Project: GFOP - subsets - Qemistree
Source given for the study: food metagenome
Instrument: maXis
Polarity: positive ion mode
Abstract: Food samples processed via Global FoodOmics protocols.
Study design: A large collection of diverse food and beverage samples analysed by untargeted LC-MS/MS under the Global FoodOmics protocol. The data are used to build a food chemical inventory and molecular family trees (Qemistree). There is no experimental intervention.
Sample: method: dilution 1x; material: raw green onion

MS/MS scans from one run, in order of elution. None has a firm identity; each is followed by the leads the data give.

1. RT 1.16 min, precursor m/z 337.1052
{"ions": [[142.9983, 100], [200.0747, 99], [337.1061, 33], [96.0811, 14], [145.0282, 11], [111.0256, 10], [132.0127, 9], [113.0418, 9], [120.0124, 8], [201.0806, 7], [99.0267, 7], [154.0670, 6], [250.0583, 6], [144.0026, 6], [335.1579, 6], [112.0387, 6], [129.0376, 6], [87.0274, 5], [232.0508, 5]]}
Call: Ion formula C18H18NaO5+; adduct and structure open. Another ion of the same compound would help confirm this.

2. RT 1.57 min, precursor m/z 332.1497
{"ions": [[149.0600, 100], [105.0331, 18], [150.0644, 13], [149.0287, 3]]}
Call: [M+NH4]+ of C18H18O5; probably Diethylene glycol dibenzoate, O=C(OCCOCCOC(=O)c1ccccc1)c1ccccc1 or a near isomer.
Structure candidates for C18H18O5 [M+NH4]+, most likely first: Diethylene glycol dibenzoate, O=C(OCCOCCOC(=O)c1ccccc1)c1ccccc1, p=49%; something else, p=51%

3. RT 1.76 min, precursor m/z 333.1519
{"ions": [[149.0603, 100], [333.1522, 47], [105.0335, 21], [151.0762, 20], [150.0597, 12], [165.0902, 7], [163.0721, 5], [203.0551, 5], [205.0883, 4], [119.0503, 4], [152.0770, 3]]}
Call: Unknown.

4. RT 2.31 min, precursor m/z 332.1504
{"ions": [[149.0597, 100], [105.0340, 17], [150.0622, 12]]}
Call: [M+NH4]+ of C18H18O5; probably Diethylene glycol dibenzoate, O=C(OCCOCCOC(=O)c1ccccc1)c1ccccc1 or a near isomer.
Structure candidates for C18H18O5 [M+NH4]+, most likely first: Diethylene glycol dibenzoate, O=C(OCCOCCOC(=O)c1ccccc1)c1ccccc1, p=49%; something else, p=51%

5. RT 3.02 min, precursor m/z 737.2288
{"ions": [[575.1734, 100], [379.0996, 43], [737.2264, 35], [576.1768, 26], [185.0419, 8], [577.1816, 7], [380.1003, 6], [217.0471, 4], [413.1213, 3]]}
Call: Neutral losses: C6H10O5 to 575.1734. Likely formula C32H42O18 ([M+Na]+, ion C32H42NaO18+).

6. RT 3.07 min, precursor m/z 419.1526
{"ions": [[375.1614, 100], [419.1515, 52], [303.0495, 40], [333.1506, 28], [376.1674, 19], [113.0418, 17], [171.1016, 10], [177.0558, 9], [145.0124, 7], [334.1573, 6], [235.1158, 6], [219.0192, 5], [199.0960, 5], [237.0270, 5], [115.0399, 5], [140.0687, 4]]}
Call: Neutral losses: CO2 to 375.1614, C3H2O3 to 333.1506. Likely formula C16H28O11 ([M+Na]+, ion C16H28NaO11+).

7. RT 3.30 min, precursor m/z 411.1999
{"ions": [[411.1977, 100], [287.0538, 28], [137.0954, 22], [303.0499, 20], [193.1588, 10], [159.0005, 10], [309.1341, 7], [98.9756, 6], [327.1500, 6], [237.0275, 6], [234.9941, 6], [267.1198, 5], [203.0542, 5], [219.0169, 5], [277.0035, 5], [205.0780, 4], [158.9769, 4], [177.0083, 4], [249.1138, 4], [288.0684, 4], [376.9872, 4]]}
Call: Tentative composition C19H32NaO8+. This scan alone may not settle the call.

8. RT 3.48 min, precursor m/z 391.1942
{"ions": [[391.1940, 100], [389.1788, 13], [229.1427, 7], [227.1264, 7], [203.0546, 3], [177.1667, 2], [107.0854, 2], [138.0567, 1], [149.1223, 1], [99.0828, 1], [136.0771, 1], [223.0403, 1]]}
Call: Neutral losses: C6H10O5 to 229.1427. Small ions: 107.0854 C8H11+.
